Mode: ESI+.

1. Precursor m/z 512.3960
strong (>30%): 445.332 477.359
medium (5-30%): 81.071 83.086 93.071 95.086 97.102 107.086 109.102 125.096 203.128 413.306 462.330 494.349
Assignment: Precursor loses H2O + NH3 to 477.359. Candidate ion formulas, none certain: C29H54NO6+ (score 0.82, explains 91%). Assuming C29H54NO6+: fragments: 477.359 C29H49O5+, 445.332 C28H45O4+, 413.306 C27H41O3+, 203.128 C10H19O4+, 125.096 C8H13O+, 109.102 C8H13+, 107.086 C8H11+, 97.102 C7H13+, 95.086 C7H11+, 93.071 C7H9+, 83.086 C6H11+, 81.071 C6H9+. Observed at 10.2 min.

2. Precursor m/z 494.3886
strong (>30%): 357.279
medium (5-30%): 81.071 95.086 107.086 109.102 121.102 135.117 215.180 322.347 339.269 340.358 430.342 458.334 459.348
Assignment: Low-mass fragments fit 135.117 C10H15+, 121.102 C9H13+, 109.102 C8H13+, 107.086 C8H11+, 95.086 C7H11+, 81.071 C6H9+. Observed at 10.2 min.

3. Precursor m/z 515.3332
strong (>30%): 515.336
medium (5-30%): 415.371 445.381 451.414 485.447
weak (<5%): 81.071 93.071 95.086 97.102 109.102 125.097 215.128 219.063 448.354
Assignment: Low-mass fragments fit 125.097 C8H13O+, 109.102 C8H13+, 97.102 C7H13+, 95.086 C7H11+, 93.071 C7H9+, 81.071 C6H9+. Observed at 10.2 min.

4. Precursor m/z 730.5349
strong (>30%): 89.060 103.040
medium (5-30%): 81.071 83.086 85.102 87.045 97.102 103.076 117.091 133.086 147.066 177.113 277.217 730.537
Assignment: Ion C36H76NO13+, likely [M+NH4]+ of C36H72O13; structure open. A better scan would help confirm this. Observed at 10.2 min.
Chance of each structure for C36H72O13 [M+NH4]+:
CCCCCCCCCCCCCCOCCOCCOCCOCCOCCOCCOCCOCCOCCOCCOCC(=O)O, p=0.28
something else, p=0.72
Peak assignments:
81.071 = C6H9+
83.086 = C6H11+
85.102 = C6H13+
87.045 = C4H7O2+
89.060 = C4H9O2+
97.102 = C7H13+
103.040 = C4H7O3+
103.076 = C5H11O2+
117.091 = C6H13O2+
133.086 = C6H13O3+
147.066 = C6H11O4+
177.113 = C8H17O4+
277.217 = C18H29O2+
730.537 = precursor

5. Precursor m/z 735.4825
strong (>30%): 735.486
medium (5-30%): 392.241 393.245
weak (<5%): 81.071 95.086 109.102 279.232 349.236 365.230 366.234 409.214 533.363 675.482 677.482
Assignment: Low-mass fragments fit 109.102 C8H13+, 95.086 C7H11+, 81.071 C6H9+. Observed at 10.2 min.

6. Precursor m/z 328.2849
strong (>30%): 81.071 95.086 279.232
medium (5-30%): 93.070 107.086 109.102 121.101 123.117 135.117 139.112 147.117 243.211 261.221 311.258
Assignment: Ion C19H38NO3+, likely [M+NH4]+ of C19H34O3; structure open. Observed at 10.2 min.
Peak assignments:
81.071 = C6H9+
93.070 = C7H9+
95.086 = C7H11+
107.086 = C8H11+
109.102 = C8H13+
121.101 = C9H13+
123.117 = C9H15+
135.117 = C10H15+
139.112 = C9H15O+
147.117 = C11H15+
243.211 = C18H27+
261.221 = C18H29O+
279.232 = C18H31O2+
311.258 = C19H35O3+

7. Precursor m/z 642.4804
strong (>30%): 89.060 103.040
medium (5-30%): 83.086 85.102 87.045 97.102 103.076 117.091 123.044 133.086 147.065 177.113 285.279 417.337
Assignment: Tentatively CCCCCCCCCCCCCCOCCOCCOCCOCCOCCOCCOCCOCCOCC(=O)O or a related isomer (C32H64O11, [M+NH4]+). Class: Carboxylic acids and derivatives. Observed at 10.2 min.
Chance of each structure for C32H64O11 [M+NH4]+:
CCCCCCCCCCCCCCOCCOCCOCCOCCOCCOCCOCCOCCOCC(=O)O, p=0.59
something else, p=0.41
Peak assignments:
83.086 = C6H11+
85.102 = C6H13+
87.045 = C4H7O2+
89.060 = C4H9O2+
97.102 = C7H13+
103.040 = C4H7O3+
103.076 = C5H11O2+
117.091 = C6H13O2+
123.044 = C7H7O2+
133.086 = C6H13O3+
147.065 = C6H11O4+
177.113 = C8H17O4+
285.279 = C18H37O2+

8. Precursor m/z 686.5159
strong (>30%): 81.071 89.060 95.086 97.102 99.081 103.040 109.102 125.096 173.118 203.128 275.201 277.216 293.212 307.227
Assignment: Low-mass fragments fit 125.096 C8H13O+, 109.102 C8H13+, 103.040 C4H7O3+, 99.081 C6H11O+, 97.102 C7H13+, 95.086 C7H11+, 89.060 C4H9O2+, 81.071 C6H9+. Commonly read as 89.060 (polyethylene glycol unit), though other structures fit. Observed at 10.2 min.

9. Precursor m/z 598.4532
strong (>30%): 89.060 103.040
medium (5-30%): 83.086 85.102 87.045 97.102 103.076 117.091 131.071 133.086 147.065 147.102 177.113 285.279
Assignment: Tentatively CCCCCCCCCCCCCCOCCOCCOCCOCCOCCOCCOCCOCC(=O)O or a related isomer (C30H60O10, [M+NH4]+). Observed at 10.3 min.
Chance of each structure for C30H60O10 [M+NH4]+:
CCCCCCCCCCCCCCOCCOCCOCCOCCOCCOCCOCCOCC(=O)O, p=0.61
something else, p=0.39
Peak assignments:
83.086 = C6H11+
85.102 = C6H13+
87.045 = C4H7O2+
89.060 = C4H9O2+
97.102 = C7H13+
103.040 = C4H7O3+
103.076 = C5H11O2+
117.091 = C6H13O2+
131.071 = C6H11O3+
133.086 = C6H13O3+
147.065 = C6H11O4+
147.102 = C7H15O3+
177.113 = C8H17O4+
285.279 = C18H37O2+

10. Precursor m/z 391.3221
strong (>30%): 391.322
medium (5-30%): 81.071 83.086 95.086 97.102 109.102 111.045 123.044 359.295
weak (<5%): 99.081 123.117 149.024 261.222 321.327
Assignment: Tentative composition C25H43O3+. A better scan would help confirm this. Observed at 10.3 min.
Peak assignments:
81.071 = C6H9+
83.086 = C6H11+
95.086 = C7H11+
97.102 = C7H13+
99.081 = C6H11O+
109.102 = C8H13+
111.045 = C6H7O2+
123.044 = C7H7O2+
123.117 = C9H15+
261.222 = C18H29O+
359.295 = C24H39O2+
391.322 = precursor

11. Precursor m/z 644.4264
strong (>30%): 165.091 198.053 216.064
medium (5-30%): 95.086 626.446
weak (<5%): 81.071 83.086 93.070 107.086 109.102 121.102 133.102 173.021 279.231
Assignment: Low-mass fragments fit 95.086 C7H11+. Candidate ion formulas, none certain: C32H64NNaO8P+ (score 0.21, explains 95%). Observed at 10.3 min.

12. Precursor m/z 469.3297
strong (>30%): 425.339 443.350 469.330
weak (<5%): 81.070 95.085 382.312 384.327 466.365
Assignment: Tentative composition C25H45N2O6+. A better scan would help confirm this. Observed at 10.3 min.
Peak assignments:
425.339 = C24H45N2O4+
469.330 = precursor

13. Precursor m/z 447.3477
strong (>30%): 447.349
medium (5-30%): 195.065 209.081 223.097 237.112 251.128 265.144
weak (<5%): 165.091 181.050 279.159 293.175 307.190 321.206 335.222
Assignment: Tentative composition C28H47O4+. A better scan would help confirm this. Observed at 10.3 min.
Peak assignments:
165.091 = C10H13O2+
181.050 = C9H9O4+
195.065 = C10H11O4+
209.081 = C11H13O4+
223.097 = C12H15O4+
237.112 = C13H17O4+
251.128 = C14H19O4+
265.144 = C15H21O4+
279.159 = C16H23O4+
293.175 = C17H25O4+
307.190 = C18H27O4+
321.206 = C19H29O4+
335.222 = C20H31O4+
447.349 = precursor

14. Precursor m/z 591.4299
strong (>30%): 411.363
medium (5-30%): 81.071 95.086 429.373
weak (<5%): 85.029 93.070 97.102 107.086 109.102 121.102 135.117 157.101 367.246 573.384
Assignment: Tentatively CCC(CCC(C)C1CCC2C3C(=O)C=C4CC(OC5OC(CO)C(O)C(O)C5O)CCC4(C)C3CCC12C)C(C)C or a related isomer (C35H58O7, [M+H]+). Class: Steroids and steroid derivatives. Observed at 10.3 min.
Chance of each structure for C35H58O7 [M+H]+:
CCC(CCC(C)C1CCC2C3C(=O)C=C4CC(OC5OC(CO)C(O)C(O)C5O)CCC4(C)C3CCC12C)C(C)C, p=0.66
something else, p=0.34
Peak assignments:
81.071 = C6H9+
95.086 = C7H11+
411.363 = C29H47O+
429.373 = C29H49O2+

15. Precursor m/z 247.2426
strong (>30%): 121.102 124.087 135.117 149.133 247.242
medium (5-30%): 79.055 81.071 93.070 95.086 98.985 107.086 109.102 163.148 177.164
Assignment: Ion formula C18H31+; adduct and structure open. Observed at 10.3 min.
Peak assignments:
79.055 = C6H7+
81.071 = C6H9+
93.070 = C7H9+
95.086 = C7H11+
107.086 = C8H11+
109.102 = C8H13+
121.102 = C9H13+
135.117 = C10H15+
149.133 = C11H17+
163.148 = C12H19+
177.164 = C13H21+
247.242 = precursor

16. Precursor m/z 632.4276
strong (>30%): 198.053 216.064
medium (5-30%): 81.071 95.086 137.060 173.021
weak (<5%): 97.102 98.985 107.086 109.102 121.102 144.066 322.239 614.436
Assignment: Low-mass fragments fit 95.086 C7H11+, 81.071 C6H9+. Candidate ion formulas, none certain: C33H63NO8P+ (score 0.33, explains 97%). Observed at 10.4 min.

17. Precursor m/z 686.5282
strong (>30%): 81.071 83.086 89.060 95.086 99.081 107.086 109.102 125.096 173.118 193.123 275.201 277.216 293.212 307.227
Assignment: Low-mass fragments fit 125.096 C8H13O+, 109.102 C8H13+, 107.086 C8H11+, 99.081 C6H11O+, 95.086 C7H11+, 89.060 C4H9O2+, 83.086 C6H11+, 81.071 C6H9+. Commonly read as 89.060 (polyethylene glycol unit), though other structures fit. Observed at 10.5 min.

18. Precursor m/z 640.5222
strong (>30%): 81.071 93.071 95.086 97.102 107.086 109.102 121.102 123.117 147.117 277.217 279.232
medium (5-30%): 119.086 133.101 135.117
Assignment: Low-mass fragments fit 147.117 C11H15+, 135.117 C10H15+, 133.101 C10H13+, 123.117 C9H15+, 121.102 C9H13+, 119.086 C9H11+, 109.102 C8H13+, 107.086 C8H11+, 97.102 C7H13+, 95.086 C7H11+, 93.071 C7H9+, 81.071 C6H9+. Candidate ion formulas, none certain: C41H71NO2P+ (score 0.09, explains 96%). Observed at 10.5 min.

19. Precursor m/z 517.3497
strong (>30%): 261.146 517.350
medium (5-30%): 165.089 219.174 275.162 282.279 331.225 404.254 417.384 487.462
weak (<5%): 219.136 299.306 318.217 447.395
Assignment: Ion C29H50NaO6+, likely [M+Na]+ of C29H50O6; structure open. This ion alone may not settle the call. Observed at 10.5 min.
Peak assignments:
165.089 = C8H14NaO2+
219.136 = C12H20NaO2+
219.174 = C15H23O+
261.146 = C14H22NaO3+
275.162 = C15H24NaO3+
331.225 = C19H32NaO3+
404.254 = C22H37NaO5+•
517.350 = precursor

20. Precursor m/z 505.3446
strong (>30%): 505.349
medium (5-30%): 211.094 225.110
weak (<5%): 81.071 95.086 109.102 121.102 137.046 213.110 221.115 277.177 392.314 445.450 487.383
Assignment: Low-mass fragments fit 121.102 C9H13+, 109.102 C8H13+, 95.086 C7H11+, 81.071 C6H9+. Observed at 10.5 min.

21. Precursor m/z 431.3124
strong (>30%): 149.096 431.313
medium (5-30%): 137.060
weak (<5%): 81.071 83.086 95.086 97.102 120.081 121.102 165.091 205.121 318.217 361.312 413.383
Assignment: Tentative composition C22H43N2O6+. This spectrum alone may not be enough to confirm it. Observed at 10.5 min.
Chance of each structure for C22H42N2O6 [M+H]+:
N-3-hydroxy-13-methyl-hexadecanoyl glycyl-serine, CC(C)CCCCCCCCCCCC(O)CC(=O)NCC(=O)NC(CO)C(=O)O, p=0.11
something else, p=0.89
Peak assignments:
137.060 = C8H9O2+
149.096 = C10H13O+
431.313 = precursor

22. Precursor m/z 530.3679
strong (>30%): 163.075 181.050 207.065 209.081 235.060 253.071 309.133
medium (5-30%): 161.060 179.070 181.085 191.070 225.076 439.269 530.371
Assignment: Ion C28H52NO8+, likely [M+NH4]+ of C28H48O8; structure open. Observed at 10.6 min.
Peak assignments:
161.060 = C10H9O2+
163.075 = C10H11O2+
179.070 = C10H11O3+
181.050 = C9H9O4+
191.070 = C11H11O3+
207.065 = C11H11O4+
209.081 = C11H13O4+
225.076 = C11H13O5+
235.060 = C12H11O5+
253.071 = C12H13O6+
530.371 = precursor

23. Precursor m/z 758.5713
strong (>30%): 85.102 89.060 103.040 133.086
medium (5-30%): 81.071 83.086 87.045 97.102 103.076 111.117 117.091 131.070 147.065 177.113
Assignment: Low-mass fragments fit 117.091 C6H13O2+, 111.117 C8H15+, 103.076 C5H11O2+, 103.040 C4H7O3+, 97.102 C7H13+, 89.060 C4H9O2+, 87.045 C4H7O2+, 85.102 C6H13+, 83.086 C6H11+, 81.071 C6H9+. Commonly read as 89.060 (polyethylene glycol unit), though other structures fit. Observed at 10.6 min.

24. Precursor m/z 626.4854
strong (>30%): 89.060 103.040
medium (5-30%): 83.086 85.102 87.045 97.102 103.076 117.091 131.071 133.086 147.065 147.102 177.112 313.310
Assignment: Tentatively CCCCCCCCCCCCCCCCOCCOCCOCCOCCOCCOCCOCCOCC(=O)O or a related isomer (C32H64O10, [M+NH4]+). Class: Carboxylic acids and derivatives. Observed at 10.6 min.
Chance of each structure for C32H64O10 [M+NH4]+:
CCCCCCCCCCCCCCCCOCCOCCOCCOCCOCCOCCOCCOCC(=O)O, p=0.68
something else, p=0.32
Peak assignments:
83.086 = C6H11+
85.102 = C6H13+
87.045 = C4H7O2+
89.060 = C4H9O2+
97.102 = C7H13+
103.040 = C4H7O3+
103.076 = C5H11O2+
117.091 = C6H13O2+
131.071 = C6H11O3+
133.086 = C6H13O3+
147.065 = C6H11O4+
147.102 = C7H15O3+
177.112 = C8H17O4+
313.310 = C20H41O2+

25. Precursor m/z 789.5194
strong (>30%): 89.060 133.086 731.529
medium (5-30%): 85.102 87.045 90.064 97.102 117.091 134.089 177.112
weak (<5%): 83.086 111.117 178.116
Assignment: Low-mass fragments fit 117.091 C6H13O2+, 97.102 C7H13+, 89.060 C4H9O2+, 87.045 C4H7O2+, 85.102 C6H13+. Commonly read as 89.060 (polyethylene glycol unit), though other structures fit. Observed at 10.6 min.

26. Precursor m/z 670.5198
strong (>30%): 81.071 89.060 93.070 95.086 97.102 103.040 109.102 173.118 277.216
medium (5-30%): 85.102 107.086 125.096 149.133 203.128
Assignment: Low-mass fragments fit 149.133 C11H17+, 125.096 C8H13O+, 109.102 C8H13+, 107.086 C8H11+, 103.040 C4H7O3+, 97.102 C7H13+, 95.086 C7H11+, 93.070 C7H9+, 89.060 C4H9O2+, 85.102 C6H13+, 81.071 C6H9+. Commonly read as 89.060 (polyethylene glycol unit), though other structures fit. Observed at 10.6 min.

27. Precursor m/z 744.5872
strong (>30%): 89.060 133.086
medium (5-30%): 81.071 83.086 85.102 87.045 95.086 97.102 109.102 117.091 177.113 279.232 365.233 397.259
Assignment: Tentatively CCCCCCCCCCCCCCCCOCCOCCOCCOCCOCCOCCOCCOCCOCCOCCOCCO or a related isomer (C38H78O12, [M+NH4]+). Class: Organooxygen compounds. Observed at 10.6 min.
Chance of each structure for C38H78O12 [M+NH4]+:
CCCCCCCCCCCCCCCCOCCOCCOCCOCCOCCOCCOCCOCCOCCOCCOCCO, p=0.60
something else, p=0.40
Peak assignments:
81.071 = C6H9+
83.086 = C6H11+
85.102 = C6H13+
87.045 = C4H7O2+
89.060 = C4H9O2+
95.086 = C7H11+
97.102 = C7H13+
109.102 = C8H13+
117.091 = C6H13O2+
133.086 = C6H13O3+
177.113 = C8H17O4+
279.232 = C18H31O2+
365.233 = C21H33O5+
397.259 = C22H37O6+

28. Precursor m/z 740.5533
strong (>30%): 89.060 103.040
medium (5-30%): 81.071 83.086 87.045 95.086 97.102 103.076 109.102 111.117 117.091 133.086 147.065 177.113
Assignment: Tentatively CCCCCCCCC=CCCCCCCCCOCCOCCOCCOCCOCCOCCOCCOCCOCCOCC(=O)O or a related isomer (C38H74O12, [M+NH4]+). Class: Carboxylic acids and derivatives. Observed at 10.6 min.
Chance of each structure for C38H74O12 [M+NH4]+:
CCCCCCCCC=CCCCCCCCCOCCOCCOCCOCCOCCOCCOCCOCCOCCOCC(=O)O, p=0.53
something else, p=0.47
Peak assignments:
81.071 = C6H9+
83.086 = C6H11+
87.045 = C4H7O2+
89.060 = C4H9O2+
95.086 = C7H11+
97.102 = C7H13+
103.040 = C4H7O3+
103.076 = C5H11O2+
109.102 = C8H13+
111.117 = C8H15+
117.091 = C6H13O2+
133.086 = C6H13O3+
147.065 = C6H11O4+
177.113 = C8H17O4+

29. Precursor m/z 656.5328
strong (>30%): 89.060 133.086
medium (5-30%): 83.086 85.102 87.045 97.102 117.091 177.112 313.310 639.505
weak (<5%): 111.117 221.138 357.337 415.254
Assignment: Tentatively CCCCCCCCCCCCCCCCOCCOCCOCCOCCOCCOCCOCCOCCOCCO or a related isomer (C34H70O10, [M+NH4]+). Class: Organooxygen compounds. Observed at 10.6 min.
Chance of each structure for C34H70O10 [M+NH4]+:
CCCCCCCCCCCCCCCCOCCOCCOCCOCCOCCOCCOCCOCCOCCO, p=0.67
something else, p=0.33
Peak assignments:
83.086 = C6H11+
85.102 = C6H13+
87.045 = C4H7O2+
97.102 = C7H13+
111.117 = C8H15+
117.091 = C6H13O2+
313.310 = C20H41O2+
639.505 = C34H71O10+

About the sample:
Source: Mus musculus
Mass spectrometer: Q Exactive
Study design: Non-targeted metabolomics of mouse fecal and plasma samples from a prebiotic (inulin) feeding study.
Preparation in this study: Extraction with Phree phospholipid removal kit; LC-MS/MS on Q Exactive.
This injection: extract: Phree phospholipid removal kit; treatment: inulin prebiotic; material: feces
Study: Plasma and Fecal Samples
Repository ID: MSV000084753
